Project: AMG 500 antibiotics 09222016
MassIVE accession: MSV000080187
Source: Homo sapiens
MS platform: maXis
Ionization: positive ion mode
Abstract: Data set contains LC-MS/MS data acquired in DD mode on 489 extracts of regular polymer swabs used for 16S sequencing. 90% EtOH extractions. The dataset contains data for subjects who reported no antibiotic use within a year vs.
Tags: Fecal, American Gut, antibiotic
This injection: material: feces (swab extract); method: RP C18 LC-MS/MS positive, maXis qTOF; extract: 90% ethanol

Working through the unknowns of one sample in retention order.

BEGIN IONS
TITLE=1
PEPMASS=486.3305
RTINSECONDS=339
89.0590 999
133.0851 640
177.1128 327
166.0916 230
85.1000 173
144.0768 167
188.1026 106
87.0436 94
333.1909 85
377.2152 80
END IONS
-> Small ions: 133.0851 C6H13O3+, 89.0590 C4H9O2+, 87.0436 C4H7O2+. Commonly read as 133.0851 (polyethylene glycol unit), 89.0590 (polyethylene glycol unit), though other structures fit.

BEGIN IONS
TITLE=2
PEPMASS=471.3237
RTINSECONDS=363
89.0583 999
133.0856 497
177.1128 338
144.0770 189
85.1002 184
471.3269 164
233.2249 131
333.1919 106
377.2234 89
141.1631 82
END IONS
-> Small ions: 141.1631 C10H21+, 133.0856 C6H13O3+, 85.1002 C6H13+. Commonly read as 133.0856 (polyethylene glycol unit), though other structures fit.

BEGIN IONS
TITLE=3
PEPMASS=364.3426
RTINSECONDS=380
151.0964 999 C6H15O4+
89.0588 639
133.0843 348
347.3105 307
85.1023 212
97.1016 184 C7H13+
303.2641 166
152.1015 123
81.0686 121 C6H9+
91.0548 112
END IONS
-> Ion C20H46NO4+, likely [M+NH4]+ of C20H42O4; structure open. Estimated probability 0.74.
Ranked candidates for C20H42O4 [M+NH4]+: 2-[2-(2-tetradecoxyethoxy)ethoxy]ethanol, CCCCCCCCCCCCCCOCCOCCOCCO: 0.39; something else: 0.61

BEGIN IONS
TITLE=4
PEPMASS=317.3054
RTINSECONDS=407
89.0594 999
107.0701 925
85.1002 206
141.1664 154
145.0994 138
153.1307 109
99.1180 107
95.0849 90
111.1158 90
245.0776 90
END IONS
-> Formula candidates: C19H41O3+ 0.60. Top candidate: [M+H]+ of C19H40O3. Under C19H41O3+: fragments: 111.1158 C8H15+, 107.0701 C4H11O3+, 95.0849 C7H11+, 85.1002 C6H13+.

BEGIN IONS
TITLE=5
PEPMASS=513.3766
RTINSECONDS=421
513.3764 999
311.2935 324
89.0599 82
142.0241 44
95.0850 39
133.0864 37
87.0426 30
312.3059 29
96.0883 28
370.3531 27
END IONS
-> Small ions: 95.0850 C7H11+.

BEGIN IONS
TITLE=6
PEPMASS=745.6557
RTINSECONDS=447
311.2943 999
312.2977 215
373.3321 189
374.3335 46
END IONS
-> Tentative composition C44H89O8+. Another ion of the same compound would help confirm this.

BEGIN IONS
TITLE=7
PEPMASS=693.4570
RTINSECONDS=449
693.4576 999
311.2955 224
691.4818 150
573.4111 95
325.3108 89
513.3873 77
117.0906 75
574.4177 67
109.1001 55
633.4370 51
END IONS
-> Small ions: 117.0906 C6H13O2+, 109.1001 C8H13+.

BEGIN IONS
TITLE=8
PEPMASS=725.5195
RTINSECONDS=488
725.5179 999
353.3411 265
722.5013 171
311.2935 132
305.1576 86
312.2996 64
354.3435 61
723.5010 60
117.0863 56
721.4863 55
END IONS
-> No confident match or formula.
